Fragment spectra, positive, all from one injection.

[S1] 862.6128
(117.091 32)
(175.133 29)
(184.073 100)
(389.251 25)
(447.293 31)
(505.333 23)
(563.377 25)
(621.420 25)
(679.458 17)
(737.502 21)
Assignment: Fragments with one fitting formula: 117.091 C6H13O2+. RT 10.4 min.

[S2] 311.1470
(109.102 42) (C8H13+)
(121.061 36)
(123.042 87)
(123.080 68) (C8H11O+)
(137.096 39) (C9H13O+)
(179.068 55) (C8H12NaO3+)
(181.083 100) (C8H14NaO3+)
(183.064 42) (C7H12NaO4+)
(237.110 40) (C11H18NaO4+ (loss of C3H6O2))
(309.129 32)
Assignment: Tentative composition C14H24NaO6+. Estimated probability 0.56. RT 10.5 min.

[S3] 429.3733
(149.095 12)
(151.075 10) (C9H11O2+)
(163.111 23) (C11H15O+)
(165.091 100) (C10H13O2+)
(166.094 11)
(167.071 22)
(177.091 17) (C11H13O2+)
(191.106 22) (C12H15O2+)
(205.123 14) (C13H17O2+)
(429.373 16) (C29H49O2+ precursor)
Assignment: Ion formula C29H49O2+; adduct and structure open. A better scan would help confirm this. Estimated probability 0.90. RT 10.5 min.

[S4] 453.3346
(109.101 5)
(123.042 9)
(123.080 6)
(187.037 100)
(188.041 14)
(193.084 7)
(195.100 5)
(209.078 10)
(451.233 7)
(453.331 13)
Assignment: Fragments with one fitting formula: 109.101 C8H13+. RT 10.6 min.

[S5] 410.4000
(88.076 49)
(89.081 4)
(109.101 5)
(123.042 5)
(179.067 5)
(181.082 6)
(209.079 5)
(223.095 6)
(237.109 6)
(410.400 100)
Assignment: Formula candidates: C26H52NO2+, score 0.56. The first would be C26H51NO2 as [M+H]+. Assuming C26H52NO2+: peaks explained: 109.101 C8H13+, 88.076 C4H10NO+. RT 10.7 min.

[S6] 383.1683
(121.061 21) (C6H10NaO+)
(123.041 39)
(130.159 58)
(179.067 22) (C8H12NaO3+)
(197.078 19) (C8H14NaO4+)
(209.078 28) (C9H14NaO4+)
(255.121 23) (C11H20NaO5+)
(270.282 30)
(326.343 100)
(327.344 21)
Assignment: Tentative composition C17H28NaO8+. Estimated probability 0.53. RT 10.8 min.

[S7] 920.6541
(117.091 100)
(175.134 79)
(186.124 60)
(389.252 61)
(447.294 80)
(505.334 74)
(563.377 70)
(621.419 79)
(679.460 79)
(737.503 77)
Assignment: Fragments with one fitting formula: 117.091 C6H13O2+. RT 10.8 min.

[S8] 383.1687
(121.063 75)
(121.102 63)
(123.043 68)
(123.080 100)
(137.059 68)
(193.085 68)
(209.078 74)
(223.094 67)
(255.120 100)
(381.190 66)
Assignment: Tentative composition C19H27O8+. This spectrum alone may not be enough to confirm it. RT 10.9 min.

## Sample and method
Source given for the study: food metagenome
Instrument: maXis
Study design: Untargeted metabolomics of food samples from an Amazonian community along an urbanization gradient, compared with foods from a New York setting. Foods were extracted in ethanol and profiled by LC-MS/MS; no intervention design.
Preparation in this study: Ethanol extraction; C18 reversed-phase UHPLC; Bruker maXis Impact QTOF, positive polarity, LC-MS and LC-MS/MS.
Food: Tuna with manoco
Material: food
Extract: ethanol
Setting: Amazon food
Method: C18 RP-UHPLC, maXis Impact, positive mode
Data set: UrbanizationGradient Foods
